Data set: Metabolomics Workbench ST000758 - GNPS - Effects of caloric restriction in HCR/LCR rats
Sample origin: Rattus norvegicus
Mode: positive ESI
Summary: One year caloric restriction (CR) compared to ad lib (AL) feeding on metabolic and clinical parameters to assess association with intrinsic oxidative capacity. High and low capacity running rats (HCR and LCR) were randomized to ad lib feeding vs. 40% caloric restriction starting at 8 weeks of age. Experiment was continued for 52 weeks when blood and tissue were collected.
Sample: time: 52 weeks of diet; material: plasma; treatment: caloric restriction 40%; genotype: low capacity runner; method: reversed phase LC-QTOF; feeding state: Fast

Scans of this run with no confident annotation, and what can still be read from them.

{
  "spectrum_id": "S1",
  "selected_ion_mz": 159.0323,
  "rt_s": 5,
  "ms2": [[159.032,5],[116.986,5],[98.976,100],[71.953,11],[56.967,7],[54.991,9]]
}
Likely inorganic or metal-containing ion.

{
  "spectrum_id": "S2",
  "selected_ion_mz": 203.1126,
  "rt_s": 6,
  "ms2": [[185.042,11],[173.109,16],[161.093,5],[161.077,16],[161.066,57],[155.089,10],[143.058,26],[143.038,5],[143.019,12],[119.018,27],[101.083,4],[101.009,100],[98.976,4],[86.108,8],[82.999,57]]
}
Neutral losses: C3H6 to 161.066. Formula candidates: C7H15N4O3+ 0.43.

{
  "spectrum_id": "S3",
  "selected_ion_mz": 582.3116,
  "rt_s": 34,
  "ms2": [[582.316,100,"precursor"],[580.436,2],[523.240,28,"C25H41NaO8P+ (loss of C3H9N)"],[523.212,5],[478.151,2],[461.212,2],[455.170,1],[454.178,6],[453.172,5],[432.250,4],[432.233,6],[415.215,10],[399.254,8,"C25H35O4+ (loss of C3H15NNaO4P)"],[168.140,2],[167.158,3],[146.983,2,"C2H5NaO4P+"],[135.079,2,"C9H11O+"],[119.086,3,"C9H11+"]]
}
Likely the lipid PC 20:3 (C28H50NO8P, [M+Na]+). A better scan would help confirm this.

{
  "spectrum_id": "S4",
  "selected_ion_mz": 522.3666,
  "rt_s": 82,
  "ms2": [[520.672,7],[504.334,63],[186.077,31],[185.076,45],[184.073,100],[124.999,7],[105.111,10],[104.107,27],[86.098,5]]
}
Fragments with one fitting formula: 104.107 C5H14NO+, 86.098 C5H12N+.

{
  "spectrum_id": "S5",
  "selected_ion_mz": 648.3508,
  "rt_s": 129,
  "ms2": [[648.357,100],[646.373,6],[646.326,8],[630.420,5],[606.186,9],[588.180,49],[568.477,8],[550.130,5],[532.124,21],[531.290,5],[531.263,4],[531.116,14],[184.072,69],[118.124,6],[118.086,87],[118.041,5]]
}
Fragments with one fitting formula: 118.124 C6H16NO+, 118.086 C5H12NO2+.

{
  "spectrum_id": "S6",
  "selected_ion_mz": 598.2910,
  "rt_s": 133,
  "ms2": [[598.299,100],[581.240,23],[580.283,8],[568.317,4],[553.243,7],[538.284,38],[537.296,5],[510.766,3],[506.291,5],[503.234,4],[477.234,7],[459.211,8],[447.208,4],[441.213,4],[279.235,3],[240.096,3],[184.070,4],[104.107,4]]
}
Neutral losses: H2O to 580.283. Fragments with one fitting formula: 104.107 C5H14NO+.

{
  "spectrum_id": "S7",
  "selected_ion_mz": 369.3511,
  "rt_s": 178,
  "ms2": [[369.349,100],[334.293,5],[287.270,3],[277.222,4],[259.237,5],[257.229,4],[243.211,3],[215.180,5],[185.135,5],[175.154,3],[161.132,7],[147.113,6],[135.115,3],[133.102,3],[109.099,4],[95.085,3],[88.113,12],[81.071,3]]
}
The ion is C27H45+.

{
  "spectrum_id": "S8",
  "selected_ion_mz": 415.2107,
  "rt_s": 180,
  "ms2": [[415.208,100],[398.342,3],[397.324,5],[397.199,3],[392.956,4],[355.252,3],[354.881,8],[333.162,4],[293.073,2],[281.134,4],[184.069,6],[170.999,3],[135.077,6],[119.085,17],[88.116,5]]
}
Tentative composition C22H32NaO6+. A better scan would help confirm this.

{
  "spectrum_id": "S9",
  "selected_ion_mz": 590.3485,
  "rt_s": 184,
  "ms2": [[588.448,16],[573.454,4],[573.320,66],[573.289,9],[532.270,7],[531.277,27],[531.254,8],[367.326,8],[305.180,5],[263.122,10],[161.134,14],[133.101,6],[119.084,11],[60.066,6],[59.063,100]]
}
Neutral losses: C3H9N to 531.277. Fragments with one fitting formula: 161.134 C12H17+, 133.101 C10H13+.

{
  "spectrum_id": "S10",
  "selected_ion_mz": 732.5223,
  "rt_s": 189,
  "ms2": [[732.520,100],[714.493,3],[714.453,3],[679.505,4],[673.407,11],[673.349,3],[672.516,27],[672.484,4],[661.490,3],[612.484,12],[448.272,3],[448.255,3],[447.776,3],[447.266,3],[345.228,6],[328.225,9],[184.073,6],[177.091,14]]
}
Formula candidates: C39H74NO11+ 0.19.

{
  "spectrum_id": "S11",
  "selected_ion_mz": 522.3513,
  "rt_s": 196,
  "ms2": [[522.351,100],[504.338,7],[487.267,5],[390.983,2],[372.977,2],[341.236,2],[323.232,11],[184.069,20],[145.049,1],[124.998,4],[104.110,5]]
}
The ion is C26H53NO7P+.

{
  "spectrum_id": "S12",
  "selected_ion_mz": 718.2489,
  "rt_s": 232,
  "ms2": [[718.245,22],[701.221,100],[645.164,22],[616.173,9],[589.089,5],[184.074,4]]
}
Formula candidates: C26H44N3O20+ 0.26; C29H45NNaO18+ 0.13.

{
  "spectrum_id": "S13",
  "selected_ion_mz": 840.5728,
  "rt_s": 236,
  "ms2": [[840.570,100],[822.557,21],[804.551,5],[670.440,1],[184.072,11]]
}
Tentative composition C46H83NO10P+. This ion alone may not settle the call.

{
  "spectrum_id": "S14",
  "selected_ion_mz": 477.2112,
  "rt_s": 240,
  "ms2": [[435.168,100,"C19H33O7P2+ (loss of C3H6)"],[417.160,19,"C19H31O6P2+ (loss of C3H8O)"],[391.294,10],[379.109,17,"C15H25O7P2+ (loss of C7H14)"],[361.097,8,"C15H23O6P2+ (loss of C7H16O)"],[229.001,70,"C5H11O6P2+"],[183.041,23],[165.030,16,"C5H10O4P+"],[147.021,6,"C5H8O3P+"],[117.012,7],[89.060,4,"C4H9O2+"]]
}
Tentative composition C22H39O7P2+.

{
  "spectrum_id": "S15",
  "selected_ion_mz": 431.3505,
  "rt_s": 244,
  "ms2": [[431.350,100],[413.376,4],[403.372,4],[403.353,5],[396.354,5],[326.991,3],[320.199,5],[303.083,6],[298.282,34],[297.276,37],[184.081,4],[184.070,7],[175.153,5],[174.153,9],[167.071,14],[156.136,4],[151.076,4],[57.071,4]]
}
Fragments with one fitting formula: 151.076 C9H11O2+, 57.071 C4H9+.

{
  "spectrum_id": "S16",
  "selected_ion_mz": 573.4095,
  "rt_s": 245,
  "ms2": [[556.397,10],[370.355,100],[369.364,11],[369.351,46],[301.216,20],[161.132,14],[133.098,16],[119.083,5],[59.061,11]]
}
Fragments with one fitting formula: 161.132 C12H17+, 59.061 C2H7N2+.

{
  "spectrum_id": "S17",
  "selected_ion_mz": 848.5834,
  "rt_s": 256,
  "ms2": [[848.572,100,"precursor"],[830.564,45,"C48H81NO8P+ (loss of H2O)"],[789.517,4],[184.072,11,"C5H15NO4P+"]]
}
Likely the lipid PC 40:7;O (C48H82NO9P, [M+H]+).

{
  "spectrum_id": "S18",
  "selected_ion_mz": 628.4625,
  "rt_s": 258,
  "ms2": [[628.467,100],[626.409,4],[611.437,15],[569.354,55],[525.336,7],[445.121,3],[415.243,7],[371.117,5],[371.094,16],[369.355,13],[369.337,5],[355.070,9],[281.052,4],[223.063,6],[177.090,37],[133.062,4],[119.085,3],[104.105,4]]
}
Neutral losses: NH3 to 611.437. Fragments with one fitting formula: 119.085 C9H11+.

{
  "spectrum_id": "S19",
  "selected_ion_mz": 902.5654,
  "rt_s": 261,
  "ms2": [[902.570,100,"precursor"],[885.544,19,"C47H82O13P+ (loss of NH3)"],[882.730,1],[864.577,1],[848.565,1,"C44H83NO12P+ (loss of C3H2O)"],[844.600,3],[844.539,2,"C44H79NO12P+ (loss of C3H6O)"],[842.537,1],[642.528,1],[642.508,2],[625.517,26],[583.323,2,"C27H52O11P+"],[341.319,1,"C25H41+"],[341.305,2,"C21H41O3+"],[341.240,2],[285.221,1,"C20H29O+"],[184.072,5,"C5H15NO4P+"]]
}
Tentative composition C47H85NO13P+. This ion alone may not settle the call.

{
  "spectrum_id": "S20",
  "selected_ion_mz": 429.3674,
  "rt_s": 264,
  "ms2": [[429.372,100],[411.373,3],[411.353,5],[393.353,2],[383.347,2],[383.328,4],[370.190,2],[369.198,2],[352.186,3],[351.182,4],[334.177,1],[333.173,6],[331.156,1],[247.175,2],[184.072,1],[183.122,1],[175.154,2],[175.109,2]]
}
Tentative composition C29H49O2+. This spectrum alone may not be enough to confirm it.

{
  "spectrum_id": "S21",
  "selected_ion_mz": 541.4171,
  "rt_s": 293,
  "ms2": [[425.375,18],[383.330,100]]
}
Formula candidates: C30H57N2O6+ 0.17.

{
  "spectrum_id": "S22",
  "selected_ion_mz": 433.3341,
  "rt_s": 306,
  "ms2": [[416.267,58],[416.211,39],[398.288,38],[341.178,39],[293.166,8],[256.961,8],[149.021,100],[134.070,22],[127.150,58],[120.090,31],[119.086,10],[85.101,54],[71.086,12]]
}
Fragments with one fitting formula: 119.086 C9H11+, 85.101 C6H13+, 71.086 C5H11+.

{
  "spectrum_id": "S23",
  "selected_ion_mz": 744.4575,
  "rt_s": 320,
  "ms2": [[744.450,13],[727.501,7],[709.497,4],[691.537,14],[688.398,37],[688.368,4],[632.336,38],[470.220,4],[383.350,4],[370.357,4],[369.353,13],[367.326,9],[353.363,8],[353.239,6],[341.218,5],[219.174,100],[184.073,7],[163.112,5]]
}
Neutral losses: C4H8 to 688.398. Formula candidates: C42H67NO8P+ 0.11.

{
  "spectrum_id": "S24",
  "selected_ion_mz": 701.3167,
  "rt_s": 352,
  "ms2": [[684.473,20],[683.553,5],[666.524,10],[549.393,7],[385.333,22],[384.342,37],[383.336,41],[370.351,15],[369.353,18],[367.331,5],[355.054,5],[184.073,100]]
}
Formula candidates: C39H49N4O4S2+ 0.16.

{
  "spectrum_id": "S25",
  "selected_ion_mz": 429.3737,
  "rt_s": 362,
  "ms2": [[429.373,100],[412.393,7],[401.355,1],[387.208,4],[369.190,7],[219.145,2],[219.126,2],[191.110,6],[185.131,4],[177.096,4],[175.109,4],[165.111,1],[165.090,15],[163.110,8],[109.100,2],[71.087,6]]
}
The ion is C29H49O2+. A better scan would help confirm this.
